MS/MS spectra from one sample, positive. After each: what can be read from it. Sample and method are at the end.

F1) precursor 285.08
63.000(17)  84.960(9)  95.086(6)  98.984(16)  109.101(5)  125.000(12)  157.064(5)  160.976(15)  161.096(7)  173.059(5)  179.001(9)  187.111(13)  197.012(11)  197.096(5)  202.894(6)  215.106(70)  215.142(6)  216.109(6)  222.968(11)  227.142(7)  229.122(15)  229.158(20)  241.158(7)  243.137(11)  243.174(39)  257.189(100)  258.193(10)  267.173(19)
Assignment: By mass alone: 109.101 C8H13+, 95.086 C7H11+. Eluted at 156 s.

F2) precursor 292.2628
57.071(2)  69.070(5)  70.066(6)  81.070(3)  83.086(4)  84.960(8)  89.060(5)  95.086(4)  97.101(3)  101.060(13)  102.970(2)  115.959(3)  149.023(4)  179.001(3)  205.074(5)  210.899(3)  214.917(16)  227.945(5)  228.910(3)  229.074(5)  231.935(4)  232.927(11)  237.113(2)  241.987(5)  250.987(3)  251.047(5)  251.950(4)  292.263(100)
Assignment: By mass alone: 97.101 C7H13+, 95.086 C7H11+, 81.070 C6H9+. Eluted at 100 s.

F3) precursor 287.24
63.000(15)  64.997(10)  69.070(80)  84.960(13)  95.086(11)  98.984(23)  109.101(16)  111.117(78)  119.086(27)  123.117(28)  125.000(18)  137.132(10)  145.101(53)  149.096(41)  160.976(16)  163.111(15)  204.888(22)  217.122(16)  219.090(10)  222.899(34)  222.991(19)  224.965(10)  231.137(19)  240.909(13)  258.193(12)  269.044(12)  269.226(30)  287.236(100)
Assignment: By mass alone: 111.117 C8H15+. Eluted at 160 s.

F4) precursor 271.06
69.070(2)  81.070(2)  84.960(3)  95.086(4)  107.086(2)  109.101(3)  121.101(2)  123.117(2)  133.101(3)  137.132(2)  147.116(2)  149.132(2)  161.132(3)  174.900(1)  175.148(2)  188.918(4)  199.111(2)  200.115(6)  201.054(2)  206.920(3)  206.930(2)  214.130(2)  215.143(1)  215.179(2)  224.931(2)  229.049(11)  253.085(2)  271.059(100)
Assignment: No confident match or formula. Eluted at 106 s.

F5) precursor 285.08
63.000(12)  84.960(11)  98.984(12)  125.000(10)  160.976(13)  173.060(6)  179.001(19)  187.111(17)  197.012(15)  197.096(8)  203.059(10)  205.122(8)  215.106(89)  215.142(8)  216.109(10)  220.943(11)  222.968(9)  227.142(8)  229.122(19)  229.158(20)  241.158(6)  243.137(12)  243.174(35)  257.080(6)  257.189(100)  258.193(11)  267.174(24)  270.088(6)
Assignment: Unassigned. Eluted at 47 s.

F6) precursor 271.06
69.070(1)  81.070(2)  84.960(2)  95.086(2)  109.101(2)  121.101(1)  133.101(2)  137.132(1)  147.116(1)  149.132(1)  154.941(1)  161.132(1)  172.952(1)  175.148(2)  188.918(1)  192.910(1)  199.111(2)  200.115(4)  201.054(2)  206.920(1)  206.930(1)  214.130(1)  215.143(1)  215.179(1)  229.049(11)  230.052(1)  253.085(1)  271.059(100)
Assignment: No confident match or formula. Eluted at 148 s.

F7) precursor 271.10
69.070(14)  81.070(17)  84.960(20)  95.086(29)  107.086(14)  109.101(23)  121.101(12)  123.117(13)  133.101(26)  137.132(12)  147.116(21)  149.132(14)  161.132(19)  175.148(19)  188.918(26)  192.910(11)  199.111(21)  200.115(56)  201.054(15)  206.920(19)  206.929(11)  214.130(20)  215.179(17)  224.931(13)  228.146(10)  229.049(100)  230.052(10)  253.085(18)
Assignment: By mass alone: 161.132 C12H17+, 149.132 C11H17+, 147.116 C11H15+, 137.132 C10H17+, 133.101 C10H13+, 123.117 C9H15+, 109.101 C8H13+, 107.086 C8H11+, 95.086 C7H11+. Eluted at 121 s.

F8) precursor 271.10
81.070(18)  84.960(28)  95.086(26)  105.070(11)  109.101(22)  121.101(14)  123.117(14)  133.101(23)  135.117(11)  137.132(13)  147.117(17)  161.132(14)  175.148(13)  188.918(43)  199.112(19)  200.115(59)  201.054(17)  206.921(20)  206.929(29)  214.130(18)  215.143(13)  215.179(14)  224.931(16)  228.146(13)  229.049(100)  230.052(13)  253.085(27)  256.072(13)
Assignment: By mass alone: 161.132 C12H17+, 147.117 C11H15+, 137.132 C10H17+, 135.117 C10H15+, 133.101 C10H13+, 123.117 C9H15+, 109.101 C8H13+, 105.070 C8H9+, 95.086 C7H11+. Eluted at 50 s.

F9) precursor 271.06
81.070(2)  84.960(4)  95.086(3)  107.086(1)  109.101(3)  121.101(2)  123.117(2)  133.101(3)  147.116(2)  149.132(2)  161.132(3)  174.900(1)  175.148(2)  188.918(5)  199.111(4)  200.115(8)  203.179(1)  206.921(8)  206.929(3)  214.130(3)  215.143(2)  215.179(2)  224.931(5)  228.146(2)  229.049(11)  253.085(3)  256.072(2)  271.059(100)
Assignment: Unknown. Eluted at 65 s.

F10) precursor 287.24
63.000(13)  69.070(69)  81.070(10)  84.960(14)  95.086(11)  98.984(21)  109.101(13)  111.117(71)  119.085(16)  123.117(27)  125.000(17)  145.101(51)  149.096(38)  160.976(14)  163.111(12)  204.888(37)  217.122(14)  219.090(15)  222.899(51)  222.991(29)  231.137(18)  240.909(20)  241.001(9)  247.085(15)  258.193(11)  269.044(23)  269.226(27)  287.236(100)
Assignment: By mass alone: 111.117 C8H15+. Eluted at 100 s.

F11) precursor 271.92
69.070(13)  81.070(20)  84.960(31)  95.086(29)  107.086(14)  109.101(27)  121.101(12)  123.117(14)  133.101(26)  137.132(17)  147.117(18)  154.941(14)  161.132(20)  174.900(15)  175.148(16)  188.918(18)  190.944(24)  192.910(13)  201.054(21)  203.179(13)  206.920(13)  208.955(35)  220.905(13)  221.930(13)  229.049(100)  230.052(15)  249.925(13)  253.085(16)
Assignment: No confident match or formula. Eluted at 128 s.

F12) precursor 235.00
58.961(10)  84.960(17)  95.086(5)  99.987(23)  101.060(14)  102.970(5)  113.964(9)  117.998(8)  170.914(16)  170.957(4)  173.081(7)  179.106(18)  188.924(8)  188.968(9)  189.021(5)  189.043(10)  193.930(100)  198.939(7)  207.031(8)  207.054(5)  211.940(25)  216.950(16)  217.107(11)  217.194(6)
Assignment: No confident match or formula. Eluted at 135 s.

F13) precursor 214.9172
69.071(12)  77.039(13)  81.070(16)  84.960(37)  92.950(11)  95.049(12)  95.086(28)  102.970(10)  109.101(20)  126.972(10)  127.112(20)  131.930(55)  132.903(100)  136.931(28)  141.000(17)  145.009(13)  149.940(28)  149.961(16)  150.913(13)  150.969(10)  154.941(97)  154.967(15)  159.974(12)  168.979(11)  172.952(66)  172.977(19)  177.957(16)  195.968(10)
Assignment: Reads as inorganic or metal-containing ion. (p = 0.80). Eluted at 106 s.

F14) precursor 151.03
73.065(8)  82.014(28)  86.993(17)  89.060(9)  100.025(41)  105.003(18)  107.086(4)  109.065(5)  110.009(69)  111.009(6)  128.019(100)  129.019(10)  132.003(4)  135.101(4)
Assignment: By mass alone: 89.060 C4H9O2+. Eluted at 156 s.

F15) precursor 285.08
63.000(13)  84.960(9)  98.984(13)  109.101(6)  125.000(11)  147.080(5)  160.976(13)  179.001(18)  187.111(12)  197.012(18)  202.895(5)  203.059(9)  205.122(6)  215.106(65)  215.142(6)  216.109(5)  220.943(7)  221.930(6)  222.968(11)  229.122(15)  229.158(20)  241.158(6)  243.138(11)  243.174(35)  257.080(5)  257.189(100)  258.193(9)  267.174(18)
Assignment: By mass alone: 147.080 C10H11O+, 109.101 C8H13+. Eluted at 93 s.

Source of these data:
Organism or sample type: Aspergillus wentii
Instrument: Q Exactive
Study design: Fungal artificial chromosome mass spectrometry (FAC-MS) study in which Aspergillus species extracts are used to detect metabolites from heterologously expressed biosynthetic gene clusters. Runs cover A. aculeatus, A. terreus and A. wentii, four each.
Data set: FAC-MS A terreus
MassIVE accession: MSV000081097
